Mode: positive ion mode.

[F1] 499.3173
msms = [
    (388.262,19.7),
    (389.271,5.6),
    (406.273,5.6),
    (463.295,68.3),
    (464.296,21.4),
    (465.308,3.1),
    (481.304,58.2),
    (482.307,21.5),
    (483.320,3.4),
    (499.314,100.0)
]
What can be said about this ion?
Mass differences fit H2O to 481.304, 2 H2O to 463.295. Main product ions: 481.304 C29H41N2O4+, 463.295 C29H39N2O3+, 388.262 C27H34NO+. Best ion formula, uncertain: C29H43N2O5+. Eluted at 4.0 min.

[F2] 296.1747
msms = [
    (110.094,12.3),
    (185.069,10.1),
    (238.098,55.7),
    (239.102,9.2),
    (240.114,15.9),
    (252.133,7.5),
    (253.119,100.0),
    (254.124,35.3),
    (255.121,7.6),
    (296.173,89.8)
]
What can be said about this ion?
Peaks explained: 238.098 C14H12N3O+, 185.069 C11H9N2O+. Best ion formula, uncertain: C18H22N3O+. Eluted at 4.8 min.

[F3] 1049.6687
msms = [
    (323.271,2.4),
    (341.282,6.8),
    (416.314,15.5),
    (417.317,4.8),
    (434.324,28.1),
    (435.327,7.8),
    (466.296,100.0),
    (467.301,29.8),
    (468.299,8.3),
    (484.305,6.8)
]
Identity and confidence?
Best ion formula, uncertain: C58H97O16+. This ion alone may not settle the call. Eluted at 5.3 min.

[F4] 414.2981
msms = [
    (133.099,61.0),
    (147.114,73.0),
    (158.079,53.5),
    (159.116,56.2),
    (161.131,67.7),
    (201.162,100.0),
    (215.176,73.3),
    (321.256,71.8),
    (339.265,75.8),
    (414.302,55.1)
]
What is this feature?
Mass differences fit C2H5NO2 to 339.265. Fragments: 339.265 C24H35O+, 321.256 C24H33+, 201.162 C15H21+, 161.131 C12H17+. Tentatively Glycoursodeoxycholic acid, CC(CCC(=O)NCC(=O)O)C1CCC2C3C(O)CC4CC(O)CCC4(C)C3CCC12C (C26H43NO5, [M+H-2H2O]+). Likely class: Steroids and steroid derivatives. Eluted at 5.3 min.
Structure candidates for C26H43NO5 [M+H-2H2O]+, most likely first: Glycoursodeoxycholic acid, CC(CCC(=O)NCC(=O)O)C1CCC2C3C(O)CC4CC(O)CCC4(C)C3CCC12C 0.67; Glycohyodeoxycholic acid, CC(CCC(=O)NCC(=O)O)C1CCC2C3CC(O)C4CC(O)CCC4(C)C3CCC12C 0.05; glycodeoxycholic acid, CC(CCC(=O)NCC(=O)O)C1CCC2C3CCC4CC(O)CCC4(C)C3CC(O)C12C 0.05; other 0.23

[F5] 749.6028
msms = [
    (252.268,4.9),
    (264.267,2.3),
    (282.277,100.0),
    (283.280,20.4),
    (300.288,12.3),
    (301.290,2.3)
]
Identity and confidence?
Best ion formula, uncertain: C44H81N2O7+. This ion alone may not settle the call. Eluted at 5.4 min.

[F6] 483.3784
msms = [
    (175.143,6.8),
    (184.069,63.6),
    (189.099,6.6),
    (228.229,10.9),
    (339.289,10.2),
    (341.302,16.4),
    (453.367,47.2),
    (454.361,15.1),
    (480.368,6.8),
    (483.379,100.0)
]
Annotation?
Mass differences fit CH2O to 453.367. No formula scored well. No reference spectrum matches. Eluted at 7.4 min.

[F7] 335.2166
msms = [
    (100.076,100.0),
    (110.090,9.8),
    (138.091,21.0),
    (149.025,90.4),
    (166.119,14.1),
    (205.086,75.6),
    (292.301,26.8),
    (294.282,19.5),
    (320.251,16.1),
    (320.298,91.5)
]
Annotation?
Low-mass fragments fit 100.076 C5H10NO+. No formula scored well. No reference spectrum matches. Eluted at 7.4 min.

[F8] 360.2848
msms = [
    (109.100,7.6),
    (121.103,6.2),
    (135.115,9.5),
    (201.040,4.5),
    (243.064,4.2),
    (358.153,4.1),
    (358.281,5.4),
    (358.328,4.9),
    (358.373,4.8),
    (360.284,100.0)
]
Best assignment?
Best ion formula, uncertain: C21H39NNaO2+. This ion alone may not settle the call. Eluted at 7.4 min.

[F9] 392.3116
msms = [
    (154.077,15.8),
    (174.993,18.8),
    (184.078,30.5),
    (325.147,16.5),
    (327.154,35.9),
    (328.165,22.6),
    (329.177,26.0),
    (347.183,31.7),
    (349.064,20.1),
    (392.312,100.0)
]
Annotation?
Best ion formula, uncertain: C22H43NNaO3+. This ion alone may not settle the call. Much of the strong signal is not assigned to this ion. Eluted at 7.5 min.

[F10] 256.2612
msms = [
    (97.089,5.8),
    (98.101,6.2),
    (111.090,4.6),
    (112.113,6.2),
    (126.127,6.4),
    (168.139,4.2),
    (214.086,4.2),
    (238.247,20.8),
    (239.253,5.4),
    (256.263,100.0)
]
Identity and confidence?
Fragment formulas: 126.127 C8H16N+, 112.113 C7H14N+. Best ion formula, uncertain: C16H34NO+. Eluted at 7.8 min.

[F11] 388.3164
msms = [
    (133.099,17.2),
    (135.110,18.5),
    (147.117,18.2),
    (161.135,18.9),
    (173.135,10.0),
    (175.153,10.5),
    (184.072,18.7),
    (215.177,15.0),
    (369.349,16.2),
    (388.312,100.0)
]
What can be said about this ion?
No formula scored well. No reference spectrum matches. Eluted at 8.0 min.

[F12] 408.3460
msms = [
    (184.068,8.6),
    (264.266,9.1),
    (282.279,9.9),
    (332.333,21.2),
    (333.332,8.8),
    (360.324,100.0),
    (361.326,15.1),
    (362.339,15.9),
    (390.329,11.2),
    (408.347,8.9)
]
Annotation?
Mass differences fit CH2O2 to 362.339. Formula candidates: C25H46NO3+, score 0.67. Top candidate: [M+H]+ of C25H45NO3. Under C25H46NO3+: peaks explained: 362.339 C24H44NO+, 360.324 C24H42NO+, 282.279 C18H36NO+, 264.266 C18H34N+. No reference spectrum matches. Eluted at 8.1 min.

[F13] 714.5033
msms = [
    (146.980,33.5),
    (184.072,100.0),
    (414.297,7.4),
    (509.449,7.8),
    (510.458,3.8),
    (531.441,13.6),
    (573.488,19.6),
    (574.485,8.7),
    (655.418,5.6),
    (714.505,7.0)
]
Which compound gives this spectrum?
Mass differences fit C2H8NO4P to 573.488. Assigned ions: 573.488 C37H65O4+, 414.297 C19H45NO6P+, 184.072 C5H15NO4P+. Best ion formula, uncertain: C39H73NO8P+. Likely class: Glycerophospholipids. Eluted at 9.1 min.

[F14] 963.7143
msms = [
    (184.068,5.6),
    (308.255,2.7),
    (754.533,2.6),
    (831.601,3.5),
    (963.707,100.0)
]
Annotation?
Assigned ions: 754.533 C42H77NO8P+, 308.255 C19H34NO2+. Best ion formula, uncertain: C55H100N2O9P+. Eluted at 10.1 min.

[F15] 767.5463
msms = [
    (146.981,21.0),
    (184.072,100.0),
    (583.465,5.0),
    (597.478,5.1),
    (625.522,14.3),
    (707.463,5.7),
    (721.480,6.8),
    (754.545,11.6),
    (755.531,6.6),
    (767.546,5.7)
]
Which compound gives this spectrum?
A weak lead: SM 36:2;O2, C41H81N2O6P, [M+K]+. Eluted at 10.2 min.

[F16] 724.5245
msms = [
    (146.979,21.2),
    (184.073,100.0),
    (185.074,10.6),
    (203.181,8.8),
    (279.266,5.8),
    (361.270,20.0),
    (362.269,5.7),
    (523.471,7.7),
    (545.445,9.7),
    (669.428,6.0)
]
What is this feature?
Fragments: 523.471 C33H63O4+, 361.270 C23H37O3+, 184.073 C5H15NO4P+. Best ion formula, uncertain: C41H75NO7P+. Eluted at 12.0 min.

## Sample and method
Source given for the study: animalia
Instrument: maXis
Preparation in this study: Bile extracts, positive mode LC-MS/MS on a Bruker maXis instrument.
Method: positive mode LC-MS/MS, maXis
Material: bile
Study: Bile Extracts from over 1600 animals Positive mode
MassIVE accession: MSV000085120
